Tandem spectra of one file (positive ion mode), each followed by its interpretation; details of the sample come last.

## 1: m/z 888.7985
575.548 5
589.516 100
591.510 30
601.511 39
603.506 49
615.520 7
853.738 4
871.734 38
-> Best ion formula, uncertain: C56H106NO6+. RT 1673 s.

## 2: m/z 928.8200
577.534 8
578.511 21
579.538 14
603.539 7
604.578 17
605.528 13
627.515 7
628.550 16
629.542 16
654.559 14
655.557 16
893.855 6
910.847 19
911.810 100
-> Best ion formula, uncertain: C59H108NO6+. What was isolated is the M+2 isotope of that ion. RT 1677 s.

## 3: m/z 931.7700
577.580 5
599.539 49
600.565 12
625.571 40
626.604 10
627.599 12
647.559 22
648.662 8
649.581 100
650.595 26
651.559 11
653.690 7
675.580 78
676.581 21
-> The ion is C59H104NaO6+. This scan alone may not settle the call. RT 1679 s.

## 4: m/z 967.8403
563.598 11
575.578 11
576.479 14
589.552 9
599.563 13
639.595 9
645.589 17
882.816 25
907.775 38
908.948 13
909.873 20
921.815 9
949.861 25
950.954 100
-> Best ion formula, uncertain: C61H111N2O6+. Another ion of the same compound would help confirm this. RT 1680 s.

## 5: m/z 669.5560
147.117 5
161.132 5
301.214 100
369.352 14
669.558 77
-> A weak lead: CE 18:3, C45H74O2, [M+Na]+. RT 1681 s.
Peak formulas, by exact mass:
- 669.558 precursor
- 369.352 C27H45+
- 301.214 C18H30NaO2+
- 161.132 C12H17+
- 147.117 C11H15+

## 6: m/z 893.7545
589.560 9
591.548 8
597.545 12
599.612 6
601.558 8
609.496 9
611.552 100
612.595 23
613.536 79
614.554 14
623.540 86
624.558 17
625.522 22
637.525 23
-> The ion is C56H102NaO6+. This scan alone may not settle the call. RT 1682 s.

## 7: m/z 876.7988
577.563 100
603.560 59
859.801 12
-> Best ion formula, uncertain: C55H106NO6+. RT 1683 s.

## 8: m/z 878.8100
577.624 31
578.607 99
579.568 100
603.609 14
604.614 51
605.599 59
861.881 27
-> Best ion formula, uncertain: C55H106NO6+. What was isolated is the M+2 isotope of that ion. RT 1685 s.

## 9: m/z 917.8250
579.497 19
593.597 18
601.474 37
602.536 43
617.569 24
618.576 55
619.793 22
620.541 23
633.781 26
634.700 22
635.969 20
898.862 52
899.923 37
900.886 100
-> Best ion formula, uncertain: C57H109N2O6+. This scan alone may not settle the call. RT 1685 s.

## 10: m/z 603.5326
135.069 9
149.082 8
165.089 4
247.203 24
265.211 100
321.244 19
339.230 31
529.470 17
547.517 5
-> Best ion formula, uncertain: C39H71O4+. This scan alone may not settle the call. Much of the strong signal is not assigned to this ion. RT 1689 s.

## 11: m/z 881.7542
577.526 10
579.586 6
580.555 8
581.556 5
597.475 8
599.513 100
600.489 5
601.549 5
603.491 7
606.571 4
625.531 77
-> The ion is C55H102NaO6+. This scan alone may not settle the call. RT 1691 s.

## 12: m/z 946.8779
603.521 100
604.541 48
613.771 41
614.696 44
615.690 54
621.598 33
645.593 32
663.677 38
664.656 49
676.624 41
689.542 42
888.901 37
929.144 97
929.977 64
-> Best ion formula, uncertain: C60H116NO6+. RT 1693 s.

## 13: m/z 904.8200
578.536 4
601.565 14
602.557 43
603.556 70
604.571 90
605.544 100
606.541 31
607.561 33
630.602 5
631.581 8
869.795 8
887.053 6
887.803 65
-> The ion is C57H108NO6+. What was isolated is the M+2 isotope of that ion. RT 1696 s.

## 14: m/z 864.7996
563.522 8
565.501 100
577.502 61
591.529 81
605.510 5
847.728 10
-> Best ion formula, uncertain: C54H106NO6+. This scan alone may not settle the call. RT 1697 s.

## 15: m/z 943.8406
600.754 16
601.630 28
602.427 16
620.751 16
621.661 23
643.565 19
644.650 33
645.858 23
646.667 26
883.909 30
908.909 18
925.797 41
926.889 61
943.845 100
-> Best ion formula, uncertain: C59H111N2O6+. Another ion of the same compound would help confirm this. RT 1699 s.

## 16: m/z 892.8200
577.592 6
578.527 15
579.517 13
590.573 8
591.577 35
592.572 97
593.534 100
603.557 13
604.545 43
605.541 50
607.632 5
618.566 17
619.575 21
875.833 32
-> Best ion formula, uncertain: C56H108NO6+. What was isolated is the M+2 isotope of that ion. RT 1701 s.

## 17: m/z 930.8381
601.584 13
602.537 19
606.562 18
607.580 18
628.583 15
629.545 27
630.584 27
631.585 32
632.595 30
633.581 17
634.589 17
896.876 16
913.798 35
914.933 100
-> The ion is C59H110NO6+. What was isolated is the M+2 isotope of that ion. RT 1701 s.

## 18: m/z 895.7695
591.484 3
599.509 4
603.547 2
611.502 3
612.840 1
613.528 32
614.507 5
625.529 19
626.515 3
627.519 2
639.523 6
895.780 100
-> The ion is C56H104NaO6+. This scan alone may not settle the call. RT 1703 s.

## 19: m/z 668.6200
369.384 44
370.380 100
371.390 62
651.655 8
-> Best ion formula, uncertain: C41H82NO5+. This scan alone may not settle the call. RT 1705 s.

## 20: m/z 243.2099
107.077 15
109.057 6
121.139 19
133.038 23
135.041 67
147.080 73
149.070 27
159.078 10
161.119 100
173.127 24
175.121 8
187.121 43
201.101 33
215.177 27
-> The ion is C18H27+. This scan alone may not settle the call. Much of the strong signal is not assigned to this ion. RT 1709 s.

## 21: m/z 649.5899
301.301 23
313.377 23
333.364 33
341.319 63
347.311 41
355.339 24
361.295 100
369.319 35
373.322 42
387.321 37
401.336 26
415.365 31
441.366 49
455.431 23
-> Best ion formula, uncertain: C45H77O2+. This scan alone may not settle the call. Much of the strong signal is not assigned to this ion. RT 1709 s.

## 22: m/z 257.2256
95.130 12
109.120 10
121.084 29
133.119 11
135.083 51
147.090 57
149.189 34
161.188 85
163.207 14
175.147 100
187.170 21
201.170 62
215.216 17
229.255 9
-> The ion is C19H29+. This scan alone may not settle the call. Much of the strong signal is not assigned to this ion. RT 1710 s.

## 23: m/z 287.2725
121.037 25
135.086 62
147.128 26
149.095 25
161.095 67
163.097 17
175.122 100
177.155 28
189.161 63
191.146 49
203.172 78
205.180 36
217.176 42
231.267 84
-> The ion is C21H35+. This scan alone may not settle the call. Much of the strong signal is not assigned to this ion. RT 1711 s.

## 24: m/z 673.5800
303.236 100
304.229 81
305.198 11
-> Best ion formula, uncertain: C45H76NaO2+. What was isolated is the M+2 isotope of that ion. RT 1712 s.

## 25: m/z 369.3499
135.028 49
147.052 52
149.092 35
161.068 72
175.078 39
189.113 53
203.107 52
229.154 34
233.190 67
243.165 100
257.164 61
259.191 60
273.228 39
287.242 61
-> The ion is C27H45+. This scan alone may not settle the call. Much of the strong signal is not assigned to this ion. RT 1713 s.

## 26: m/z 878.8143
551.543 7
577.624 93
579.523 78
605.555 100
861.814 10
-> The ion is C55H108NO6+. This scan alone may not settle the call. RT 1716 s.

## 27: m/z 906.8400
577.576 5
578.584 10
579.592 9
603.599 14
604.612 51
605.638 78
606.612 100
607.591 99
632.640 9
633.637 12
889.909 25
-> Best ion formula, uncertain: C57H110NO6+. What was isolated is the M+2 isotope of that ion. RT 1717 s.

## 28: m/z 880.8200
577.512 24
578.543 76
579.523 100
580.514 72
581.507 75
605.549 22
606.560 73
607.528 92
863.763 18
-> Best ion formula, uncertain: C55H108NO6+. What was isolated is the M+2 isotope of that ion. RT 1719 s.

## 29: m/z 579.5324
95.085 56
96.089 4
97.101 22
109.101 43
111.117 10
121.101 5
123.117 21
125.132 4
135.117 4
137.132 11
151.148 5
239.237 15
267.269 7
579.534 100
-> Best ion formula, uncertain: C37H71O4+. RT 1722 s.
Peak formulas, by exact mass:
- 579.534 precursor
- 267.269 C18H35O+
- 239.237 C16H31O+
- 151.148 C11H19+
- 137.132 C10H17+
- 135.117 C10H15+
- 125.132 C9H17+
- 123.117 C9H15+
- 121.101 C9H13+
- 111.117 C8H15+
- 109.101 C8H13+
- 97.101 C7H13+
- 95.085 C7H11+

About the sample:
MS platform: LTQ Velos ETD
Run type: pooled QC
Method: LC-MS/MS lipidomics, positive mode
Dataset: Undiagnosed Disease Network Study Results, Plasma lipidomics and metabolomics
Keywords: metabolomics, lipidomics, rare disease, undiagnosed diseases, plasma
